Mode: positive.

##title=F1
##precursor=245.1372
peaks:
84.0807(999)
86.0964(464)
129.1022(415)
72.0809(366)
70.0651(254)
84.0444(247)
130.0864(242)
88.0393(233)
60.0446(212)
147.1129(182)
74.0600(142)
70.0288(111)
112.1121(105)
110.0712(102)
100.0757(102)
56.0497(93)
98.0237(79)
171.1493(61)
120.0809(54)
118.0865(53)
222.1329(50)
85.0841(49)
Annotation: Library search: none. No formula scored well. Small ions: 171.1493 C9H19N2O+, 129.1022 C6H13N2O+, 120.0809 C8H10N+, 112.1121 C7H14N+, 110.0712 C5H8N3+, 100.0757 C5H10NO+, 86.0964 C5H12N+, 84.0807 C5H10N+, 84.0444 C4H6NO+, 74.0600 C3H8NO+, 72.0809 C4H10N+, 70.0651 C4H8N+, 70.0288 C3H4NO+, 60.0446 C2H6NO+, 56.0497 C3H6N+. tR 1.1 min.

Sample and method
Source: Homo sapiens
Instrument: Q Exactive
Clinical group: cystic fibrosis
Treatment: after Trikafta
Dataset: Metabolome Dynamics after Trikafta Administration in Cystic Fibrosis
